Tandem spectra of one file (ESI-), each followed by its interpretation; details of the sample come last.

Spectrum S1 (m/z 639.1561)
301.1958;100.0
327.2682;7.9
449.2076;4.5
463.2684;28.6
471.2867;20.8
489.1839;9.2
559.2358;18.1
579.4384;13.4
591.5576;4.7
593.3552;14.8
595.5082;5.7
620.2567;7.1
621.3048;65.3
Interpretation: Tentative composition C28H31O17-. Much of the strong signal is not assigned to this ion. Observed at 43.2 min. CE 35.

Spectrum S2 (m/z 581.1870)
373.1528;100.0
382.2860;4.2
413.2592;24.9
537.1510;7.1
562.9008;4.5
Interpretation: Tentative composition C27H33O14-. Observed at 42.0 min. CE 35.

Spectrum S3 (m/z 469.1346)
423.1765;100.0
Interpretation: Ion formula C21H25O12-; adduct and structure open. This scan alone may not settle the call. Much of the strong signal is not assigned to this ion. Observed at 41.7 min. CE 35.

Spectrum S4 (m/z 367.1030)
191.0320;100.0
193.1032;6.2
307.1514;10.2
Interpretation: Tentative composition C17H19O9-. Much of the strong signal is not assigned to this ion. Observed at 42.3 min. CE 35.

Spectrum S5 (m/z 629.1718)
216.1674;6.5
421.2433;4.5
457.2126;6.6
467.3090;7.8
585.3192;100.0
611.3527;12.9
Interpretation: Tentative composition C27H33O17-. This scan alone may not settle the call. Much of the strong signal is not assigned to this ion. Observed at 44.5 min. CE 35.

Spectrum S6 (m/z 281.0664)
193.0143;100.0 C9H5O5- loss of C4H8O2
Interpretation: Ion formula C13H13O7-; adduct and structure open. Observed at 41.8 min. CE 35.

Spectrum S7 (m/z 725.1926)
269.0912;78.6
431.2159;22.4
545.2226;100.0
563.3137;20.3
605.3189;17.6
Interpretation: Candidate ion formulas, none certain: C26H38N4O18P- 0.08. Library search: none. Observed at 42.1 min. CE 35.

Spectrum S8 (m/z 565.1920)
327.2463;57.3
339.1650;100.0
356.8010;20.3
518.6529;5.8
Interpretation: Tentative composition C27H33O13-. Observed at 42.7 min. CE 35.

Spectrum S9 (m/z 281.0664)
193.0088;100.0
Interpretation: Tentative composition C13H13O7-. Much of the strong signal is not assigned to this ion. Observed at 41.8 min. CE 35.

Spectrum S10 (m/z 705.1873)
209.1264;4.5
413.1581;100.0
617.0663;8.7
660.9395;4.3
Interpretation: Tentative composition C29H37O20-. This ion alone may not settle the call. Observed at 44.9 min. CE 35.

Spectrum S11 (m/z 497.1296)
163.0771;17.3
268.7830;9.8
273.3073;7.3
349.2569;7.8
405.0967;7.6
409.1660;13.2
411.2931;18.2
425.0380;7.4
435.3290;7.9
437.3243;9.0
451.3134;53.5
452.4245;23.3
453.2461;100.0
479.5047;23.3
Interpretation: Tentative composition C22H25O13-. Much of the strong signal is not assigned to this ion. Observed at 44.5 min. CE 35.

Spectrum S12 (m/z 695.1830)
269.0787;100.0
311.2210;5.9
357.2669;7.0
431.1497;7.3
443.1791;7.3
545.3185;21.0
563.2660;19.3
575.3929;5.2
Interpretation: Tentative composition C31H35O18-. This ion alone may not settle the call. Much of the strong signal is not assigned to this ion. Observed at 43.4 min. CE 35.

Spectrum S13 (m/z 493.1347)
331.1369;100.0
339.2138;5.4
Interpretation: Tentative composition C23H25O12-. This scan alone may not settle the call. Observed at 42.3 min. CE 35.

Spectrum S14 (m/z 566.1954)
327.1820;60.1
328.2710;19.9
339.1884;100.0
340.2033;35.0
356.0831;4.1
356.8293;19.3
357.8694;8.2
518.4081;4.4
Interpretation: Tentative composition C27H33O13-. The selected precursor is its M+1 isotope peak. Observed at 42.8 min. CE 35.

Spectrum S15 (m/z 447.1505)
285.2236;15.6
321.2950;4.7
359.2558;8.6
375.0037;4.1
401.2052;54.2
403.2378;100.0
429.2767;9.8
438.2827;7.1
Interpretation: Tentative composition C19H27O12-. Much of the strong signal is not assigned to this ion. Observed at 41.7 min. CE 35.

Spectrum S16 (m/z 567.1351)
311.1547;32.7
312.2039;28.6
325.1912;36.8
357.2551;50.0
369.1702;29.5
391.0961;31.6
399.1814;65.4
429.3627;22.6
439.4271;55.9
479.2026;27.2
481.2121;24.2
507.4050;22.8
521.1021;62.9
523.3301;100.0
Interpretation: Tentative composition C25H27O15-. Much of the strong signal is not assigned to this ion. Observed at 42.0 min. CE 35.

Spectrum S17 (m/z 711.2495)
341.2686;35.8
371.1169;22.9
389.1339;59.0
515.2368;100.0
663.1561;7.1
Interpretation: Candidate ion formulas, none certain: C27H44N4O16P- 0.56. If right, neutral C27H45N4O16P, [M-H]-. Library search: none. Observed at 43.6 min. CE 35.

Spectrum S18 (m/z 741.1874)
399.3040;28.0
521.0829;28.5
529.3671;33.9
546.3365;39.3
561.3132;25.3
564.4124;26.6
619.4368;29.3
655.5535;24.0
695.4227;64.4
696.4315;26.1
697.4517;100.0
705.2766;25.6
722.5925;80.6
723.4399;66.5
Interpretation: Tentative composition C32H37O20-. Much of the strong signal is not assigned to this ion. Observed at 43.3 min. CE 35.

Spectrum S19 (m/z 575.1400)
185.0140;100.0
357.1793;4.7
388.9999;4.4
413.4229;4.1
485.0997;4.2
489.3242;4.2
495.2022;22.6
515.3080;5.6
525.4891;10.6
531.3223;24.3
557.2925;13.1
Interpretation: Tentative composition C27H27O14-. Much of the strong signal is not assigned to this ion. Observed at 44.6 min. CE 35.

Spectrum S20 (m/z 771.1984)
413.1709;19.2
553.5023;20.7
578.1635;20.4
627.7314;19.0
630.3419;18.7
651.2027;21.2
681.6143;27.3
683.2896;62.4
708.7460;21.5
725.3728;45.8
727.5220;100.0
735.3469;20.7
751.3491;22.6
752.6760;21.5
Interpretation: Tentative composition C33H39O21-. Much of the strong signal is not assigned to this ion. Observed at 42.5 min. CE 35.

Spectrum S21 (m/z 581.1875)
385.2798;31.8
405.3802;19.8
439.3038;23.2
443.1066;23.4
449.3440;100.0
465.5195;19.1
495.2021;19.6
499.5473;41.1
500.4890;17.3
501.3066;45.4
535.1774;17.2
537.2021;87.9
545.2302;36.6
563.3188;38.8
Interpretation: Tentative composition C27H33O14-. Much of the strong signal is not assigned to this ion. Observed at 43.6 min. CE 35.

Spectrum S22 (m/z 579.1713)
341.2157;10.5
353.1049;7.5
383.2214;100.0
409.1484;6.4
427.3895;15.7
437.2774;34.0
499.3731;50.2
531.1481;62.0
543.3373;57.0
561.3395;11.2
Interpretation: Tentative composition C27H31O14-. Much of the strong signal is not assigned to this ion. Observed at 43.4 min. CE 35.

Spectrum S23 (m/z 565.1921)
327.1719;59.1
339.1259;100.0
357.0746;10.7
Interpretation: Tentative composition C27H33O13-. This scan alone may not settle the call. Observed at 43.1 min. CE 35.

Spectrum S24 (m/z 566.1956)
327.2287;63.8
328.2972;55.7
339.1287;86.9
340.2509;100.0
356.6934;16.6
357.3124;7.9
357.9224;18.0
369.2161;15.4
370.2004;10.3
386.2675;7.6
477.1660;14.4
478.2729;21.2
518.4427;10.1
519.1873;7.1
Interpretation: Tentative composition C27H33O13-. The selected precursor is its M+1 isotope peak. Observed at 43.2 min. CE 35.

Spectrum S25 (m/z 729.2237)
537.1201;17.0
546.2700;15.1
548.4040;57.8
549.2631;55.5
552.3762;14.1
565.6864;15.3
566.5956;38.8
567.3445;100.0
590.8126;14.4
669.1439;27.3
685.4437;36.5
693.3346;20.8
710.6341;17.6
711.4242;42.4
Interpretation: Tentative composition C32H41O19-. This scan alone may not settle the call. Much of the strong signal is not assigned to this ion. Observed at 42.5 min. CE 35.

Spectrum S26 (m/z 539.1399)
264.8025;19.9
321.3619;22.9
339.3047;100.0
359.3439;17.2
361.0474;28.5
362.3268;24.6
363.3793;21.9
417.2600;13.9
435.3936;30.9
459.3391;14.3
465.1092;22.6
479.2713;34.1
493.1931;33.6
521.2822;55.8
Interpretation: Tentative composition C24H27O14-. This ion alone may not settle the call. Much of the strong signal is not assigned to this ion. Observed at 42.2 min. CE 35.

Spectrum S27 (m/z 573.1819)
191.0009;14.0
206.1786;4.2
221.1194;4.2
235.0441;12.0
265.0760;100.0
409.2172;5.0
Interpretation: Tentative composition C25H33O15-. This scan alone may not settle the call. Much of the strong signal is not assigned to this ion. Observed at 43.5 min. CE 35.

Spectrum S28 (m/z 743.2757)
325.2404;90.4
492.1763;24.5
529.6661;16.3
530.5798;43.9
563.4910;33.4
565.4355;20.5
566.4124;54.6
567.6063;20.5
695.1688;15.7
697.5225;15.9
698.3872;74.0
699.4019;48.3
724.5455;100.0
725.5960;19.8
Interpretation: Tentative composition C34H47O18-. This scan alone may not settle the call. Much of the strong signal is not assigned to this ion. Observed at 41.9 min. CE 35.

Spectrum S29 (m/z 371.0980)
209.1017;4.4
231.1380;5.5
249.0612;100.0 C9H13O8- loss of C7H6O2
Interpretation: Tentative composition C16H19O10-. Observed at 41.4 min. CE 35.

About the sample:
Listed for the study as a whole: Petroselinum crispum, blank sample
Instrument: LTQ-FT (Thermo Fisher Scientific)
Sample: tissue: root; cultivar: Paramount; organism: Petroselinum crispum; treatment: cultivation shelf grown, 15N labeled
Project: LC-MS analysis of parsley
